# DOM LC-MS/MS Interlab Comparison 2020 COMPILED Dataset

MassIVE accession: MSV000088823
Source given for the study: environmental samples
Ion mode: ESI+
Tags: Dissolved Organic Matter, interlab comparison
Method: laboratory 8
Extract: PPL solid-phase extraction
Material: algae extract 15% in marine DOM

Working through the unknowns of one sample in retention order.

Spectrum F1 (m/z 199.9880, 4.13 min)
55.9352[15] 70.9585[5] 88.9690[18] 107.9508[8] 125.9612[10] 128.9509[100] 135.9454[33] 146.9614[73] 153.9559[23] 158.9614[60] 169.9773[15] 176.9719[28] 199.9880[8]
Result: Likely inorganic or metal-containing ion. (p = 0.80)

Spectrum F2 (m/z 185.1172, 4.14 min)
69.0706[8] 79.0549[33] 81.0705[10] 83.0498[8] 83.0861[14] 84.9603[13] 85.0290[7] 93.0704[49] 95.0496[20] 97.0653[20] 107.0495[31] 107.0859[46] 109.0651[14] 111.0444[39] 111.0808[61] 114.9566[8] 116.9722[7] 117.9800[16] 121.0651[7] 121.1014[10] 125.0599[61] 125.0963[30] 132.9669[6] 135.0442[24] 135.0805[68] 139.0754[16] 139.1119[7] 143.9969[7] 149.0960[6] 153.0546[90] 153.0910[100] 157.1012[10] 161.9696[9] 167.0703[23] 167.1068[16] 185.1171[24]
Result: A weak lead: FA 9:2;O methyl ester, C10H16O3, [M+H]+. (p = 0.53).
Fragment ions: 185.1171 precursor; 167.1068 C10H15O2+; 153.0910 C9H13O2+; 149.0960 C10H13O+; 139.1119 C9H15O+; 139.0754 C8H11O2+; 135.0805 C9H11O+; 125.0963 C8H13O+; 125.0599 C7H9O2+; 121.1014 C9H13+; 121.0651 C8H9O+; 111.0808 C7H11O+; 111.0444 C6H7O2+; 109.0651 C7H9O+; 107.0859 C8H11+; 107.0495 C7H7O+; 97.0653 C6H9O+; 95.0496 C6H7O+; 93.0704 C7H9+; 85.0290 C4H5O2+; 83.0861 C6H11+; 83.0498 C5H7O+; 81.0705 C6H9+; 79.0549 C6H7+; 69.0706 C5H9+

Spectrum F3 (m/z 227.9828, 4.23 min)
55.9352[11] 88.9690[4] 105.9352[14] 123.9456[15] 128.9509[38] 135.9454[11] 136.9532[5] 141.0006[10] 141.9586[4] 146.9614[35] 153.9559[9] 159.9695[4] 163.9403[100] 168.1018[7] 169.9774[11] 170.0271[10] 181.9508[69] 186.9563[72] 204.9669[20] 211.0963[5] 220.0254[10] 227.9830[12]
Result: Likely inorganic or metal-containing ion. (p = 0.80)

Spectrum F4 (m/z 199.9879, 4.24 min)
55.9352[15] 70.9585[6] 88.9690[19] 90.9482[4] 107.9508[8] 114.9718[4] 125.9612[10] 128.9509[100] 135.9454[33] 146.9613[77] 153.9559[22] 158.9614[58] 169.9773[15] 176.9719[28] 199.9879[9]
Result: Likely inorganic or metal-containing ion. (p = 0.80)

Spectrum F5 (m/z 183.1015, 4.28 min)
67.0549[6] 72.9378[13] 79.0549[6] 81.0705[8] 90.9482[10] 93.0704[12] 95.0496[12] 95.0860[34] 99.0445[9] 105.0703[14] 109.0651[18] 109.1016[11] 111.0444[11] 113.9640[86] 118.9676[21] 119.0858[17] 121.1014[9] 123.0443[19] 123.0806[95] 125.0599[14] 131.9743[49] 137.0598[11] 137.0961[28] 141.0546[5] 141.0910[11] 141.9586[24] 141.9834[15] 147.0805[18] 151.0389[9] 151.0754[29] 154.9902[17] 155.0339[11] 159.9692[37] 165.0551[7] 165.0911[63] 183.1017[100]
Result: Likely formula C10H14O3 ([M+H]+, ion C10H15O3+). (p = 0.77).
Fragment ions: 183.1017 precursor; 165.0911 C10H13O2+; 151.0754 C9H11O2+; 147.0805 C10H11O+; 141.0910 C8H13O2+; 141.0546 C7H9O3+; 137.0961 C9H13O+; 137.0598 C8H9O2+; 125.0599 C7H9O2+; 123.0806 C8H11O+; 123.0443 C7H7O2+; 121.1014 C9H13+; 119.0858 C9H11+; 111.0444 C6H7O2+; 109.1016 C8H13+; 109.0651 C7H9O+; 105.0703 C8H9+; 99.0445 C5H7O2+; 95.0860 C7H11+; 95.0496 C6H7O+; 93.0704 C7H9+; 81.0705 C6H9+; 79.0549 C6H7+; 67.0549 C5H7+

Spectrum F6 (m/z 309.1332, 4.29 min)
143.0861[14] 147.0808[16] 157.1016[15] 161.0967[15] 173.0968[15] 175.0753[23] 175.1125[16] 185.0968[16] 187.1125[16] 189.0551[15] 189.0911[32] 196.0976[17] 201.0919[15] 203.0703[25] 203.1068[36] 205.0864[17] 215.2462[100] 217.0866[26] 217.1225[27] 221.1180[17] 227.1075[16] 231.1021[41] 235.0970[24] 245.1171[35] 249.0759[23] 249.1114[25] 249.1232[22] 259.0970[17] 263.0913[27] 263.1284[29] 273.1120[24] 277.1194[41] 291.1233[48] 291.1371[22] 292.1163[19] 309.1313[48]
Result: Likely formula C16H20O6 ([M+H]+, ion C16H21O6+). (p = 0.89).
Fragment ions: 309.1313 precursor; 291.1233 C16H19O5+; 273.1120 C16H17O4+; 263.1284 C15H19O4+; 263.0913 C14H15O5+; 259.0970 C15H15O4+; 249.0759 C13H13O5+; 245.1171 C15H17O3+; 235.0970 C13H15O4+; 231.1021 C14H15O3+; 227.1075 C15H15O2+; 221.1180 C13H17O3+; 217.1225 C14H17O2+; 217.0866 C13H13O3+; 205.0864 C12H13O3+; 203.1068 C13H15O2+; 203.0703 C12H11O3+; 201.0919 C13H13O2+; 189.0911 C12H13O2+; 189.0551 C11H9O3+; 187.1125 C13H15O+; 185.0968 C13H13O+; 175.1125 C12H15O+; 175.0753 C11H11O2+; 173.0968 C12H13O+; 161.0967 C11H13O+; 157.1016 C12H13+; 147.0808 C10H11O+; 143.0861 C11H11+

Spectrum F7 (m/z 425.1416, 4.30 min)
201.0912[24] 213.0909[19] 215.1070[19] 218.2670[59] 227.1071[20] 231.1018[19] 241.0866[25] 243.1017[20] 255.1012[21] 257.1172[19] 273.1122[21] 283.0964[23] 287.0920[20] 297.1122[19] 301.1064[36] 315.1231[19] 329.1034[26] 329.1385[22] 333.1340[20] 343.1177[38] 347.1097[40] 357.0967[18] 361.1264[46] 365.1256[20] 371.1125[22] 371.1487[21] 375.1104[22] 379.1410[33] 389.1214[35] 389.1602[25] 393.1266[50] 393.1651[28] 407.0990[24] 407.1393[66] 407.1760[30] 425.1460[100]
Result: Losses from the precursor: 2 H2O to 389.1214, CH2O2 + H2O to 361.1264. Formula: undetermined. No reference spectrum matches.

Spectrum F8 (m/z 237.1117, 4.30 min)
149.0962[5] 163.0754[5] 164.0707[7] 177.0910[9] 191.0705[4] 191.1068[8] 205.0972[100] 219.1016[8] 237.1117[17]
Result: The ion is C13H17O4+. Much of the strong signal is not assigned to this ion.

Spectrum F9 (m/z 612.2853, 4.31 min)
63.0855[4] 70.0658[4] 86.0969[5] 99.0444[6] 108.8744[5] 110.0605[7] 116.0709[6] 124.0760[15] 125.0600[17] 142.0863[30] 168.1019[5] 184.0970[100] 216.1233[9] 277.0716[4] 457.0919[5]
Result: Best ion formula, uncertain: C26H46NO15+. A better scan would help confirm this. (p = 0.74).
Fragment ions: 277.0716 C14H13O6+; 216.1233 C10H18NO4+; 184.0970 C9H14NO3+; 168.1019 C9H14NO2+; 142.0863 C7H12NO2+; 125.0600 C7H9O2+; 124.0760 C7H10NO+; 116.0709 C5H10NO2+; 110.0605 C6H8NO+; 99.0444 C5H7O2+; 86.0969 C5H12N+; 70.0658 C4H8N+

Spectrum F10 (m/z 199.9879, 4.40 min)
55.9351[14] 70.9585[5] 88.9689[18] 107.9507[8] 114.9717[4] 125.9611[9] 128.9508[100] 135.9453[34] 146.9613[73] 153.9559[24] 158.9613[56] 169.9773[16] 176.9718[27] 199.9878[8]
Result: Likely inorganic or metal-containing ion. (p = 0.80)

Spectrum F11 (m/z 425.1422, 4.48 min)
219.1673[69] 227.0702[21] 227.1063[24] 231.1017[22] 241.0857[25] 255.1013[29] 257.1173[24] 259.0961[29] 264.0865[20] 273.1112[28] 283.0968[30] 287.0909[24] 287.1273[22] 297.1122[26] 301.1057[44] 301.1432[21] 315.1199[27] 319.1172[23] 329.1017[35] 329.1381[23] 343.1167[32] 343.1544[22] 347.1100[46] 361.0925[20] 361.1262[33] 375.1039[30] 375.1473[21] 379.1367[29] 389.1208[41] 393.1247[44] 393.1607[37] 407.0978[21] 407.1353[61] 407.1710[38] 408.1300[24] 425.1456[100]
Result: Best ion formula, uncertain: C20H25O10+. A better scan would help confirm this.

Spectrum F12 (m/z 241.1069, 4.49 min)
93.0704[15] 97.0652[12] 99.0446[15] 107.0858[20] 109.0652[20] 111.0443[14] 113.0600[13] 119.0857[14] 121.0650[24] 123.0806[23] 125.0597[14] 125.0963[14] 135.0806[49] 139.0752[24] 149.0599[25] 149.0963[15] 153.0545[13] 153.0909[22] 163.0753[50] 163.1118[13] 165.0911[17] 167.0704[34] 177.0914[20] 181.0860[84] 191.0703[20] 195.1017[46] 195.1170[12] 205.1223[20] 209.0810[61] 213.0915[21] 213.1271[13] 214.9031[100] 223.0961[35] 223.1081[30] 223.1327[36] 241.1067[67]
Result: The ion is C12H17O5+. (p = 1.00).
Fragment ions: 241.1067 precursor; 223.0961 C12H15O4+; 209.0810 C11H13O4+; 195.1017 C11H15O3+; 191.0703 C11H11O3+; 181.0860 C10H13O3+; 177.0914 C11H13O2+; 167.0704 C9H11O3+; 165.0911 C10H13O2+; 163.1118 C11H15O+; 163.0753 C10H11O2+; 153.0909 C9H13O2+; 153.0545 C8H9O3+; 149.0963 C10H13O+; 149.0599 C9H9O2+; 139.0752 C8H11O2+; 135.0806 C9H11O+; 125.0963 C8H13O+; 125.0597 C7H9O2+; 123.0806 C8H11O+; 121.0650 C8H9O+; 119.0857 C9H11+; 113.0600 C6H9O2+; 111.0443 C6H7O2+; 109.0652 C7H9O+; 107.0858 C8H11+; 99.0446 C5H7O2+; 97.0652 C6H9O+; 93.0704 C7H9+

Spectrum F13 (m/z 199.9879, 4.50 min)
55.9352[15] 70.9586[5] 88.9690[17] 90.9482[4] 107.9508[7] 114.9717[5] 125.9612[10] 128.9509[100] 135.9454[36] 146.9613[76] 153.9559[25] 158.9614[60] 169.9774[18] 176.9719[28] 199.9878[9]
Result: Likely inorganic or metal-containing ion. (p = 0.80)

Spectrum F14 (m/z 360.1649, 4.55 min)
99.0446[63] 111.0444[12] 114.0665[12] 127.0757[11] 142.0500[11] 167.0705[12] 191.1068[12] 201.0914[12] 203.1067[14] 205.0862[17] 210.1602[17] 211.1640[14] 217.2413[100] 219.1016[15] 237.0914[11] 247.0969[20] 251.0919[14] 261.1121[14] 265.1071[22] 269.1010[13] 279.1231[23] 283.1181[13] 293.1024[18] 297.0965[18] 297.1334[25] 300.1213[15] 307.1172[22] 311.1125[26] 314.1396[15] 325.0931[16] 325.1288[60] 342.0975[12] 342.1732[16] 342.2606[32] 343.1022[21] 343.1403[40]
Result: Likely formula C16H22O8 ([M+NH4]+, ion C16H26NO8+). (p = 0.96).
Fragment ions: 343.1403 C16H23O8+; 325.1288 C16H21O7+; 311.1125 C15H19O7+; 300.1213 C14H20O7+•; 297.1334 C15H21O6+; 293.1024 C15H17O6+; 283.1181 C14H19O6+; 279.1231 C15H19O5+; 265.1071 C14H17O5+; 261.1121 C15H17O4+; 251.0919 C13H15O5+; 247.0969 C14H15O4+; 219.1016 C13H15O3+; 203.1067 C13H15O2+; 201.0914 C13H13O2+; 191.1068 C12H15O2+; 167.0705 C9H11O3+; 127.0757 C7H11O2+; 111.0444 C6H7O2+; 99.0446 C5H7O2+

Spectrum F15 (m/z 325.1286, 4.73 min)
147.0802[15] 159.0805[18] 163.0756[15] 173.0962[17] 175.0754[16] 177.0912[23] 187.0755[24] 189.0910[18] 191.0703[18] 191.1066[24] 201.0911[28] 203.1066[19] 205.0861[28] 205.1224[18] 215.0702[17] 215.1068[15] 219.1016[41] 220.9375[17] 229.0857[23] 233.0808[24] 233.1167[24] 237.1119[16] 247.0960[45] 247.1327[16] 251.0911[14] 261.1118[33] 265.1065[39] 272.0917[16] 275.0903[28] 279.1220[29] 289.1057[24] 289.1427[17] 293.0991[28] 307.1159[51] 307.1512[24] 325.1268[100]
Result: Losses from the precursor: C6H10O5 to 163.0756. Formula: undetermined. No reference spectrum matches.

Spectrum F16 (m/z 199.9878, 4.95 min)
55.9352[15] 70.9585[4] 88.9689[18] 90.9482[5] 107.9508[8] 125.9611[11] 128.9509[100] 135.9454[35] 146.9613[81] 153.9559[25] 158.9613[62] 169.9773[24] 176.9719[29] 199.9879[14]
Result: Likely inorganic or metal-containing ion. (p = 0.80)
